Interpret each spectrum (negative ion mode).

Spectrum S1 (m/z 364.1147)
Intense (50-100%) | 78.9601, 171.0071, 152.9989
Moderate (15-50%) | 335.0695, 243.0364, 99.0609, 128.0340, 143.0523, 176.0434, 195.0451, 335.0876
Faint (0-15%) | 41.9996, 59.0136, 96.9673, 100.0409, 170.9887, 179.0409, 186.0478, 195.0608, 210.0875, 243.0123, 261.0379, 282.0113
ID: Formula candidates: C19H20ClFNO3-, score 0.31. Low-mass fragments fit 100.0409 C4H6NO2-, 59.0136 C2H3O2-. Eluted at 407 s.

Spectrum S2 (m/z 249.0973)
Intense (50-100%) | 74.0242 [C2H4NO2-], 130.0421 [C7H4N3-], 138.9878, 141.0595
Moderate (15-50%) | 61.9873, 74.0314, 84.0386, 128.0341, 139.0507 [C6H7N2O2-], 141.0729, 142.0743, 167.0467 [C7H7N2O3- (C2H7N2Na lost)], 185.0507
ID: Best ion formula, uncertain: C9H14N4NaO3-. Another ion of the same compound would help confirm this. Estimated probability 0.71. The spectrum may be mixed. Eluted at 422 s.

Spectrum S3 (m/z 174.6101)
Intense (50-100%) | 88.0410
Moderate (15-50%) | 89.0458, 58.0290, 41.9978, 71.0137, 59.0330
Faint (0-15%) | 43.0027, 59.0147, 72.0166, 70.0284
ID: Unknown. The spectrum may be mixed. Eluted at 401 s.

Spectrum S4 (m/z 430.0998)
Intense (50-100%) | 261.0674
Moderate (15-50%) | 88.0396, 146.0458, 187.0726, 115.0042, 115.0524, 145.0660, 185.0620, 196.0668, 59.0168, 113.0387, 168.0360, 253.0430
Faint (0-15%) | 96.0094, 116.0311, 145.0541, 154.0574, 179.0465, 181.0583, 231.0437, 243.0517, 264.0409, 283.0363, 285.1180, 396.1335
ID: Low-mass fragments fit 115.0042 C4H3O4-, 96.0094 C4H2NO2-, 88.0396 C3H6NO2-. Eluted at 404 s.

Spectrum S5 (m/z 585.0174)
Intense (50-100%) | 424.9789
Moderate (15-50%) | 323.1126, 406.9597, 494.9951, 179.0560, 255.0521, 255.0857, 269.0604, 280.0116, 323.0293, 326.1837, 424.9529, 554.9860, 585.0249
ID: Likely formula C15H22N2O17P2 ([M+Na-2H]-, ion C15H20N2NaO17P2-). Another ion of the same compound would help confirm this. Estimated probability 0.83. The spectrum may be mixed. Eluted at 420 s.

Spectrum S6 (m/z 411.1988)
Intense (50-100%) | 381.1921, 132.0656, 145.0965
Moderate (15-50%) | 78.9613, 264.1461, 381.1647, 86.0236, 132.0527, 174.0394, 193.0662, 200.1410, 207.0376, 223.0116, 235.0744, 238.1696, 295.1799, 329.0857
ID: Low-mass fragments fit 132.0656 C5H10NO3-, 86.0236 C3H4NO2-. Eluted at 420 s.

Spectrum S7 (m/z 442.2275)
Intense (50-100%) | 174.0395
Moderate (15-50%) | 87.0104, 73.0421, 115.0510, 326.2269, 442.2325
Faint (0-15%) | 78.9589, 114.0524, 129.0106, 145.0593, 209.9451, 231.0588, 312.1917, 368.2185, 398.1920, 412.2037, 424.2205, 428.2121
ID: Formula candidates: C23H32N5O2S-, score 0.24. Low-mass fragments fit 73.0421 C2H5N2O-. Eluted at 400 s.

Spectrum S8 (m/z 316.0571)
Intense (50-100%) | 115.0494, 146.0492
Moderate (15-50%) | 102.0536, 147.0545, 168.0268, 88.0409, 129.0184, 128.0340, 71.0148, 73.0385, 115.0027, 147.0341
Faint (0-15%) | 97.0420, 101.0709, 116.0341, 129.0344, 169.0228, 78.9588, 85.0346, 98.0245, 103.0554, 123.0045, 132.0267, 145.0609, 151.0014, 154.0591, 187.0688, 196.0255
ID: Low-mass fragments fit 145.0609 C5H9N2O3-, 116.0341 C4H6NO3-, 115.0027 C4H3O4-, 101.0709 C4H9N2O-, 97.0420 C4H5N2O-, 88.0409 C3H6NO2-, 71.0148 C3H3O2-. Eluted at 403 s.

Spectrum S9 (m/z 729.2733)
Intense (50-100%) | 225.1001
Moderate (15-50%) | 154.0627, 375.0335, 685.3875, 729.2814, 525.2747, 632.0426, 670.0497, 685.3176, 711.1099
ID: Formula candidates: C37H45O15-, score 0.13. The spectrum may be mixed. Eluted at 417 s.

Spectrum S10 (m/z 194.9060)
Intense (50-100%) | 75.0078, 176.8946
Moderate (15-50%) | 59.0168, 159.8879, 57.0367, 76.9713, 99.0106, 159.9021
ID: Mass differences fit H2O to 176.8946. The spectrum may be mixed. Eluted at 416 s.

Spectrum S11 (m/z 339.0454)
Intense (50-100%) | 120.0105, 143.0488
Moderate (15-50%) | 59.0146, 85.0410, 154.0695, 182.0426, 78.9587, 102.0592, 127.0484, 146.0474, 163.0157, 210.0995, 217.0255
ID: Low-mass fragments fit 85.0410 C3H5N2O-, 59.0146 C2H3O2-. Eluted at 413 s.

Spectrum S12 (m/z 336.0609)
Intense (50-100%) | 78.9601 [O3P-], 96.9687 [H2O4P-]
Moderate (15-50%) | 59.0125, 210.9989
ID: Likely formula C10H16N3O8P ([M-H]-, ion C10H15N3O8P-). This scan alone may not settle the call. Estimated probability 0.76. Eluted at 427 s.
Structure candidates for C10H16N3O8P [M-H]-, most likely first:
- 5-methylcytidine 5'-monophosphate, Cc1cn(C2OC(COP(=O)(O)O)C(O)C2O)c(O)nc1=N (35%)
- N(3)-methylcytidine 5'-monophosphate, Cn1c(=N)ccn(C2OC(COP(=O)(O)O)C(O)C2O)c1=O (3%)
- not listed (62%)

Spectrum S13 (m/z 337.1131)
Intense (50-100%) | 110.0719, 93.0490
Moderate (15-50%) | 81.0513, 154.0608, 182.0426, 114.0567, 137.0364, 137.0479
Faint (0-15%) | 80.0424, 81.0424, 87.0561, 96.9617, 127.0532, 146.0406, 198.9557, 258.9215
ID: Best ion formula, uncertain: C13H21O10-. Another ion of the same compound would help confirm this. Much of the strong signal is not assigned to this ion. Eluted at 413 s.

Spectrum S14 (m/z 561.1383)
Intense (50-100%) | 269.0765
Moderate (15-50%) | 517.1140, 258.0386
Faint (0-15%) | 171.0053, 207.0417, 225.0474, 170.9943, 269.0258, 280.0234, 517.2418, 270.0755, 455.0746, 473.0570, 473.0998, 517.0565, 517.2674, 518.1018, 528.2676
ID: Formula candidates: C25H25N2O13-, score 0.11. Eluted at 421 s.

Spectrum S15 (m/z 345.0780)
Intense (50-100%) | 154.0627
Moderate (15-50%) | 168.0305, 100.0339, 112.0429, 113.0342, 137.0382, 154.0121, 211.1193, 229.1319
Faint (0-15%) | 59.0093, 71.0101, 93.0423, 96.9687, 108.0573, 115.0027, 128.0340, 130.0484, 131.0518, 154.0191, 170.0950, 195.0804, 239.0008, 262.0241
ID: Low-mass fragments fit 115.0027 C4H3O4-, 113.0342 C4H5N2O2-. Eluted at 406 s.

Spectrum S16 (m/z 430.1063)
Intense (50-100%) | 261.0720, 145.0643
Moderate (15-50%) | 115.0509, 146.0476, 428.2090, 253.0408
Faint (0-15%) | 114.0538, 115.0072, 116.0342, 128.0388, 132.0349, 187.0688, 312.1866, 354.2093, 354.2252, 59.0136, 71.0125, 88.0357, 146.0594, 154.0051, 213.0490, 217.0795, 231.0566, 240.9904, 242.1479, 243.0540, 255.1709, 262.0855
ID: Low-mass fragments fit 116.0342 C4H6NO3-, 71.0125 C3H3O2-, 59.0136 C2H3O2-. Eluted at 405 s.

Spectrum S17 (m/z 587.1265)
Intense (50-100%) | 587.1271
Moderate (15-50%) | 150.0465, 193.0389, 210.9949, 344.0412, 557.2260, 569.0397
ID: Best ion formula, uncertain: C19H24N8O12P-. Estimated probability 0.63. Eluted at 409 s.
Structure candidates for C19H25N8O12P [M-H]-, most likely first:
- Nc1ccn(C2OC(COP(=O)(O)OC3C(CO)OC(n4cnc5c(=O)[nH]c(N)nc54)C3O)C(O)C2O)c(=O)n1 (30%)
- Nc1ccn(C2OC(CO)C(OP(=O)(O)OCC3OC(n4cnc5c(=O)[nH]c(N)nc54)C(O)C3O)C2O)c(=O)n1 (5%)
- N=c1ccn(C2OC(CO)C(O)C2OP(=O)(O)OCC2OC(n3cnc4c(O)nc(=N)[nH]c43)C(O)C2O)c(O)n1 (4%)
- not listed (61%)

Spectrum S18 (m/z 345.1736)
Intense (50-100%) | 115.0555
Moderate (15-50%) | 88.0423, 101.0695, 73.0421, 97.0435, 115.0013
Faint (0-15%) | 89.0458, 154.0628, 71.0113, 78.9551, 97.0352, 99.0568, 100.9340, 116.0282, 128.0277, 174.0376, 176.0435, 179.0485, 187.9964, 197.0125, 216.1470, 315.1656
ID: Low-mass fragments fit 115.0555 C9H7-, 99.0568 C4H7N2O-, 73.0421 C2H5N2O-. The spectrum may be mixed. Eluted at 400 s.

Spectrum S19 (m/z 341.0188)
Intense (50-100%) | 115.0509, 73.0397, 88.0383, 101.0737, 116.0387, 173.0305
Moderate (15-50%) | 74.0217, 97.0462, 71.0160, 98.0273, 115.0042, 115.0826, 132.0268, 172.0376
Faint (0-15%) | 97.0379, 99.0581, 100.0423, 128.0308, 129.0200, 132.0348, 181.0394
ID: Low-mass fragments fit 115.0042 C4H3O4-, 73.0397 C2H5N2O-. Eluted at 404 s.

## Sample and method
Organism or sample type: Homo sapiens
Acquired on: ABI Sciex 6600 TripleTOF
Strain: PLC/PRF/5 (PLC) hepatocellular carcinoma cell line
Material: Cultured cells
Genotype: wild type
Sample: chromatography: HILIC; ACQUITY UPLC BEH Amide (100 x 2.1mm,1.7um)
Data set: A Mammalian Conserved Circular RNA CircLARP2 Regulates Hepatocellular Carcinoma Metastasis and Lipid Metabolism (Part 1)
